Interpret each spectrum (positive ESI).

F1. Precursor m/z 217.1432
79.0548:84[C6H7+] 81.0704:66[C6H9+] 83.0861:196[C6H11+] 93.0703:97[C7H9+] 97.1016:795[C7H13+] 98.1049:65 107.0858:352[C8H11+] 108.0891:39 109.1014:35 111.0805:32 125.0962:999[C8H13O+ (C3H8O3 lost)] 126.0995:115 135.0804:264[C9H11O+ (C2H10O3 lost)] 136.0836:31 143.1065:48[C8H15O2+ (C3H6O2 lost)] 153.0909:238[C9H13O2+ (C2H8O2 lost)] 154.0941:31 159.1167:33 171.1015:73[C9H15O3+ (C2H6O lost)] 171.1378:109[C10H19O2+ (CH2O2 lost)] 189.1119:61[C9H17O4+ (C2H4 lost)] 217.1430:397[C11H21O4+ (precursor)]
Result: Tentatively azelaic acid monoethyl ester, CCOC(=O)CCCCCCCC(=O)O (C11H20O4, [M+H]+). Elutes at 4.0 min.
Ranked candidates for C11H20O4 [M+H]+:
azelaic acid monoethyl ester, CCOC(=O)CCCCCCCC(=O)O (0.55)
Undecanedioic acid, O=C(O)CCCCCCCCCC(=O)O (0.03)
something else (0.42)

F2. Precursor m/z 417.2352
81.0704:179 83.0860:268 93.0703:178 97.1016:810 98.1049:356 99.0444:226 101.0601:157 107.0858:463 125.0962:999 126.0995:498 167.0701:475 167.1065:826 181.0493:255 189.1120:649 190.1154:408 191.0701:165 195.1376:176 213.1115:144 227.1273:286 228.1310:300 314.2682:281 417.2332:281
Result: Small ions: 125.0962 C8H13O+, 107.0858 C8H11+, 101.0601 C5H9O2+, 99.0444 C5H7O2+, 97.1016 C7H13+, 93.0703 C7H9+, 83.0860 C6H11+, 81.0704 C6H9+. Elutes at 4.0 min.

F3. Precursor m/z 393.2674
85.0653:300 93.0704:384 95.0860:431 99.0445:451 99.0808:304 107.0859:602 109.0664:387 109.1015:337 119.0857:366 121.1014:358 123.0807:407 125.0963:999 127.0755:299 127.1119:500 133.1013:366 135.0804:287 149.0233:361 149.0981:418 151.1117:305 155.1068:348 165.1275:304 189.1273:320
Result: Ranked ion formulas (unconfirmed): C20H41O5S+, score 0.13. Small ions: 165.1275 C11H17O+, 155.1068 C9H15O2+, 127.1119 C8H15O+, 127.0755 C7H11O2+, 125.0963 C8H13O+, 123.0807 C8H11O+, 121.1014 C9H13+, 119.0857 C9H11+, 109.1015 C8H13+, 107.0859 C8H11+, 99.0808 C6H11O+, 99.0445 C5H7O2+, 95.0860 C7H11+, 93.0704 C7H9+, 85.0653 C5H9O+. Elutes at 4.1 min.

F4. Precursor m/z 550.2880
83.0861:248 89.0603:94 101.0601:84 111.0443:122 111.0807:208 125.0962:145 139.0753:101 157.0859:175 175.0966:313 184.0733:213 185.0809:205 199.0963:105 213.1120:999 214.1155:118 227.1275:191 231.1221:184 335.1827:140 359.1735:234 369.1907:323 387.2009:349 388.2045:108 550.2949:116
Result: Small ions: 125.0962 C8H13O+, 111.0807 C7H11O+, 111.0443 C6H7O2+, 101.0601 C5H9O2+, 89.0603 C4H9O2+, 83.0861 C6H11+. Elutes at 4.1 min.

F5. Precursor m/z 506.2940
81.0705:113[C6H9+] 93.0703:120[C7H9+] 95.0860:110[C7H11+] 97.1016:179[C7H13+] 99.0444:107[C5H7O2+] 107.0859:156[C8H11+] 109.1014:144[C8H13+] 111.0444:107[C6H7O2+] 121.1014:119[C9H13+] 125.0962:395[C8H13O+] 163.1116:211[C11H15O+] 181.1222:176[C11H17O2+] 189.1120:301[C9H17O4+] 191.1066:191[C12H15O2+] 227.1275:999[C12H19O4+] 228.1311:151 245.1381:640[C12H21O5+] 283.1533:230[C15H23O5+] 301.1639:182[C15H25O6+] 453.2476:206[C24H37O8+ (2 H2O + NH3 lost)] 471.2587:393[C24H39O9+ (H2O + NH3 lost)] 472.2614:124
Result: Best ion formula, uncertain: C24H44NO10+. Elutes at 4.1 min.

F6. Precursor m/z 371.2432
79.0548:275[C6H7+] 81.0705:293[C6H9+] 83.0861:253[C6H11+] 93.0704:175[C7H9+] 95.0859:260[C7H11+] 97.1016:440[C7H13+] 99.0445:210[C5H7O2+] 107.0858:331[C8H11+] 109.1015:999[C8H13+] 111.0808:177[C7H11O+] 119.0871:203 123.0807:162[C8H11O+] 125.0962:599[C8H13O+] 133.1029:133 137.0963:140[C9H13O+] 155.1066:233[C9H15O2+] 173.1174:345[C9H17O3+] 183.1016:156[C10H15O3+] 199.1326:242[C11H19O3+] 229.1433:305[C12H21O4+] 343.0809:137 371.2416:940[C20H35O6+ (precursor)]
Result: Best ion formula, uncertain: C20H35O6+. A better scan would help confirm this. Elutes at 4.1 min.

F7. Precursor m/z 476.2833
81.0705:534[C6H9+] 83.0497:484[C5H7O+] 85.0654:448[C5H9O+] 93.0703:504[C7H9+] 95.0496:489[C6H7O+] 95.0860:651[C7H11+] 97.0652:404[C6H9O+] 97.1016:454[C7H13+] 99.0444:765[C5H7O2+] 107.0859:703[C8H11+] 109.0651:553[C7H9O+] 109.1015:517[C8H13+] 119.0857:408[C9H11+] 121.1015:473[C9H13+] 123.0806:432[C8H11O+] 125.0962:999[C8H13O+] 133.1012:600 143.1085:379 151.1118:408[C10H15O+] 217.1465:413[C14H19NO+•] 299.1543:440 441.2478:939[C23H37O8+ (H2O + NH3 lost)]
Result: Best ion formula, uncertain: C23H42NO9+. Elutes at 4.1 min.

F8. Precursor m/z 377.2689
81.0704:524[C6H9+] 85.0653:445[C5H9O+] 93.0703:543[C7H9+] 95.0859:687[C7H11+] 99.0444:475[C5H7O2+] 99.0808:404[C6H11O+] 107.0859:739[C8H11+] 109.0651:512[C7H9O+] 109.1027:460 119.0871:459 121.1013:523[C9H13+] 123.0805:492[C8H11O+] 125.0962:999[C8H13O+] 127.1118:555[C8H15O+] 133.1012:490 135.0805:384[C9H11O+] 145.1031:400 147.1168:445[C11H15+] 149.0961:460[C10H13O+] 155.1065:493[C9H15O2+] 189.1301:383 209.1170:442[C12H17O3+]
Result: Best ion formula, uncertain: C23H37O4+. A better scan would help confirm this. Elutes at 4.1 min.

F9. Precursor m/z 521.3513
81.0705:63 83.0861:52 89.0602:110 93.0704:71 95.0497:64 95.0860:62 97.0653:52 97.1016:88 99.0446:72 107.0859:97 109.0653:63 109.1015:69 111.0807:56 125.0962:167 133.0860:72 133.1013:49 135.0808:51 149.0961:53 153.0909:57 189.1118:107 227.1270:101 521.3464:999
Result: Ranked ion formulas (unconfirmed): C27H53O7S+, score 0.25. Small ions: 135.0808 C9H11O+, 125.0962 C8H13O+, 111.0807 C7H11O+, 109.1015 C8H13+, 109.0653 C7H9O+, 107.0859 C8H11+, 99.0446 C5H7O2+, 97.1016 C7H13+, 97.0653 C6H9O+, 95.0860 C7H11+, 95.0497 C6H7O+, 93.0704 C7H9+, 89.0602 C4H9O2+, 83.0861 C6H11+, 81.0705 C6H9+. Often a marker: 89.0602 (polyethylene glycol unit); isomers are possible. Elutes at 4.1 min.

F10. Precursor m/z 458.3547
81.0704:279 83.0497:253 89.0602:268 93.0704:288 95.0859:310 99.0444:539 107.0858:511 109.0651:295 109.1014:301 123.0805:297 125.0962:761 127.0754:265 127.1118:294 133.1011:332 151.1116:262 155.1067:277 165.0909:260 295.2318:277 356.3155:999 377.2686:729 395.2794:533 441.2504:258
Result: Small ions: 155.1067 C9H15O2+, 127.1118 C8H15O+, 127.0754 C7H11O2+, 125.0962 C8H13O+, 123.0805 C8H11O+, 109.1014 C8H13+, 109.0651 C7H9O+, 107.0858 C8H11+, 99.0444 C5H7O2+, 95.0859 C7H11+, 93.0704 C7H9+, 89.0602 C4H9O2+, 83.0497 C5H7O+, 81.0704 C6H9+. Often a marker: 89.0602 (polyethylene glycol unit); isomers are possible. Elutes at 4.1 min.

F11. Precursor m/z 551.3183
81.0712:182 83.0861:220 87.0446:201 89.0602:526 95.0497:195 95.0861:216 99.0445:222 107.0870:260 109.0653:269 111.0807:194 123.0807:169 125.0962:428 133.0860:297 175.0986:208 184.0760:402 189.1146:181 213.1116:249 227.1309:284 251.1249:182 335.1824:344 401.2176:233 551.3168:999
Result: Ranked ion formulas (unconfirmed): C25H47N2O11+, score 0.41. Small ions: 125.0962 C8H13O+, 123.0807 C8H11O+, 111.0807 C7H11O+, 109.0653 C7H9O+, 99.0445 C5H7O2+, 95.0861 C7H11+, 95.0497 C6H7O+, 89.0602 C4H9O2+, 87.0446 C4H7O2+, 83.0861 C6H11+. Often a marker: 89.0602 (polyethylene glycol unit); isomers are possible. Elutes at 4.1 min.

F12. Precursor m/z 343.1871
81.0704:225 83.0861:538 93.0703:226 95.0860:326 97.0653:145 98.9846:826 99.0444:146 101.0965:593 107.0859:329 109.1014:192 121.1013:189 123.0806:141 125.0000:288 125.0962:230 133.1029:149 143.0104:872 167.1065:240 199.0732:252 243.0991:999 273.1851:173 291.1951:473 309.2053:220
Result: Ranked ion formulas (unconfirmed): C14H32O7P+, score 0.12. Small ions: 125.0962 C8H13O+, 123.0806 C8H11O+, 121.1013 C9H13+, 109.1014 C8H13+, 107.0859 C8H11+, 101.0965 C6H13O+, 99.0444 C5H7O2+, 97.0653 C6H9O+, 95.0860 C7H11+, 93.0703 C7H9+, 83.0861 C6H11+, 81.0704 C6H9+. Elutes at 4.1 min.

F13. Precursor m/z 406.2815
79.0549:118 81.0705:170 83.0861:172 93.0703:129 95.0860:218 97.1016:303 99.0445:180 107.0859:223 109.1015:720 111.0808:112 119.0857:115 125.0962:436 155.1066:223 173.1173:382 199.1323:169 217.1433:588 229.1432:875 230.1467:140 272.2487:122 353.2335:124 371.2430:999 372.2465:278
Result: Ranked ion formulas (unconfirmed): C20H40NO7+, score 0.26. Small ions: 125.0962 C8H13O+, 119.0857 C9H11+, 111.0808 C7H11O+, 109.1015 C8H13+, 107.0859 C8H11+, 99.0445 C5H7O2+, 97.1016 C7H13+, 95.0860 C7H11+, 93.0703 C7H9+, 83.0861 C6H11+, 81.0705 C6H9+, 79.0549 C6H7+. Elutes at 4.1 min.

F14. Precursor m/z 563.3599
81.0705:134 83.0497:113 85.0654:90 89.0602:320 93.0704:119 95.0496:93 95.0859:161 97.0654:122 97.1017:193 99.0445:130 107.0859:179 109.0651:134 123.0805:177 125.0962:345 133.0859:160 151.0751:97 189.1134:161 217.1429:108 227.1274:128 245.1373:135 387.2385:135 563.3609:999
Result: Small ions: 125.0962 C8H13O+, 123.0805 C8H11O+, 109.0651 C7H9O+, 107.0859 C8H11+, 99.0445 C5H7O2+, 97.1017 C7H13+, 97.0654 C6H9O+, 95.0859 C7H11+, 95.0496 C6H7O+, 93.0704 C7H9+, 89.0602 C4H9O2+, 85.0654 C5H9O+, 83.0497 C5H7O+, 81.0705 C6H9+. Often a marker: 89.0602 (polyethylene glycol unit); isomers are possible. Elutes at 4.1 min.

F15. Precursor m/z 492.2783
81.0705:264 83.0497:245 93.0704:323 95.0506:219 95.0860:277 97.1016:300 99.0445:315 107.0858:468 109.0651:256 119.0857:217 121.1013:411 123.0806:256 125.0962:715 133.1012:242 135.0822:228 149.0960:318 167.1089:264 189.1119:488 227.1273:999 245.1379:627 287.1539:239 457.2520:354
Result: Small ions: 125.0962 C8H13O+, 123.0806 C8H11O+, 121.1013 C9H13+, 119.0857 C9H11+, 109.0651 C7H9O+, 107.0858 C8H11+, 99.0445 C5H7O2+, 97.1016 C7H13+, 95.0860 C7H11+, 93.0704 C7H9+, 83.0497 C5H7O+, 81.0705 C6H9+. Elutes at 4.1 min.

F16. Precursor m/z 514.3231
81.0705:69[C6H9+] 85.0290:999[C4H5O2+] 89.0602:210[C4H9O2+] 93.0703:88[C7H9+] 95.0496:72[C6H7O+] 95.0860:86[C7H11+] 97.0288:247[C5H5O2+] 99.0444:197[C5H7O2+] 107.0859:109[C8H11+] 109.0287:86[C6H5O2+] 109.0650:80[C7H9O+] 111.0807:69[C7H11O+] 123.0805:80[C8H11O+] 125.0963:130[C8H13O+] 127.0391:413[C6H7O3+] 127.0755:66[C7H11O2+] 133.0860:125 145.0495:661[C6H9O4+] 149.0962:74[C10H13O+] 153.0910:68[C9H13O2+] 163.0602:142[C6H11O5+] 183.1017:84[C10H15O3+]
Result: Best ion formula, uncertain: C23H48NO11+. Elutes at 4.1 min.

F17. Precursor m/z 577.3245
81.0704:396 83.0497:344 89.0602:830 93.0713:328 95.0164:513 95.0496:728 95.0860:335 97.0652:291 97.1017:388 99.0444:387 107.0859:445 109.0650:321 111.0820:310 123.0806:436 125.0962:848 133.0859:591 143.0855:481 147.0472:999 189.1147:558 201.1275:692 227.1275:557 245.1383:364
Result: Small ions: 143.0855 C11H11+, 125.0962 C8H13O+, 123.0806 C8H11O+, 109.0650 C7H9O+, 107.0859 C8H11+, 99.0444 C5H7O2+, 97.1017 C7H13+, 97.0652 C6H9O+, 95.0860 C7H11+, 95.0496 C6H7O+, 89.0602 C4H9O2+, 83.0497 C5H7O+, 81.0704 C6H9+. Often a marker: 89.0602 (polyethylene glycol unit); isomers are possible. Elutes at 4.2 min.

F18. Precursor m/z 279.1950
81.0705:619[C6H9+] 91.0557:537 93.0714:415 95.0860:594[C7H11+] 105.0702:696[C8H9+] 107.0859:536[C8H11+] 109.0651:706[C7H9O+] 109.1015:397[C8H13+] 111.0807:395[C7H11O+] 117.0701:396[C9H9+] 119.0857:402[C9H11+] 121.1014:368[C9H13+] 123.0805:432[C8H11O+] 125.0962:453[C8H13O+] 133.1013:447 135.0821:317 149.0232:611 151.1117:377[C10H15O+] 219.0568:528 233.1359:447 261.1845:362[C17H25O2+ (H2O lost)] 279.1985:999[C17H27O3+ (precursor)]
Result: C17H27O3+; most likely C17H26O3 as [M+H]+. No structure assigned. Elutes at 4.2 min.

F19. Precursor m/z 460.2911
81.0705:392[C6H9+] 83.0497:639[C5H7O+] 85.0653:375[C5H9O+] 93.0703:439[C7H9+] 95.0496:390[C6H7O+] 95.0860:507[C7H11+] 99.0445:999[C5H7O2+] 107.0871:713 109.0650:473[C7H9O+] 109.1015:458[C8H13+] 111.0806:346[C7H11O+] 119.0858:366[C9H11+] 121.1015:357[C9H13+] 123.0806:435[C8H11O+] 125.0962:835[C8H13O+] 133.1029:398 137.0961:392[C9H13O+] 143.1066:346[C8H15O2+] 227.1272:370[C12H19O4+] 239.1315:469[C16H17NO+•] 356.3151:378 427.2298:358
Result: Best ion formula, uncertain: C23H42NO8+. Elutes at 4.2 min.

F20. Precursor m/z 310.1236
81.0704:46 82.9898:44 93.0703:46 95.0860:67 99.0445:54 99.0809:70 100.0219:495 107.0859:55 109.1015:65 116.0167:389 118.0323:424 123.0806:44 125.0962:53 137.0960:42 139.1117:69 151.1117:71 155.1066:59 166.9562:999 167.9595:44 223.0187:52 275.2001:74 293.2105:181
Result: Small ions: 125.0962 C8H13O+, 109.1015 C8H13+, 107.0859 C8H11+, 99.0809 C6H11O+, 99.0445 C5H7O2+, 95.0860 C7H11+. Elutes at 4.2 min.

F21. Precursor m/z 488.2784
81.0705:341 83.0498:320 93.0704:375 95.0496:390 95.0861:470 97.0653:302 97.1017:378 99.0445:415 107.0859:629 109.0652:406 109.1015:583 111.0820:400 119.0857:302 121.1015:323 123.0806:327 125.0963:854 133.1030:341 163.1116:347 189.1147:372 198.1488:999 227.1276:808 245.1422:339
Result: Ranked ion formulas (unconfirmed): C31H38NO4+, score 0.55. Top candidate: [M+H]+ of C31H37NO4. Under C31H38NO4+: assigned ions: 227.1276 C12H19O4+, 198.1488 C11H20NO2+, 163.1116 C11H15O+, 125.0963 C8H13O+, 123.0806 C8H11O+, 121.1015 C9H13+, 119.0857 C9H11+, 109.1015 C8H13+, 109.0652 C7H9O+, 107.0859 C8H11+, 99.0445 C5H7O2+, 97.1017 C7H13+, 97.0653 C6H9O+, 95.0861 C7H11+, 95.0496 C6H7O+, 93.0704 C7H9+, 83.0498 C5H7O+, 81.0705 C6H9+. Elutes at 4.2 min.

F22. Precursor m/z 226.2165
81.0705:85[C6H9+] 83.0861:77[C6H11+] 85.0653:51[C5H9O+] 93.0704:50[C7H9+] 95.0496:390[C6H7O+] 95.0860:178[C7H11+] 97.1016:76[C7H13+] 99.0445:45 107.0858:66[C8H11+] 109.1015:188[C8H13+] 111.0807:42[C7H11O+] 119.0858:50[C9H11+] 121.1013:47[C9H13+] 123.0806:71[C8H11O+] 125.0963:83[C8H13O+] 133.1012:65 151.1118:312 175.1481:109 191.1429:43 193.1588:47 209.1535:127 226.2164:999[C14H28NO+ (precursor)]
Result: Best ion formula, uncertain: C14H28NO+. A better scan would help confirm this. Elutes at 4.2 min.

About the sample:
Listed for the study as a whole: Homo sapiens, environmental samples
Instrument: Orbitrap (Q-Exactive)
Study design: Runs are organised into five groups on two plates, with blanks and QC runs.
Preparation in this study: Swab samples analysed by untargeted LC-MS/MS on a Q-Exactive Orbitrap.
Sample: material: swab
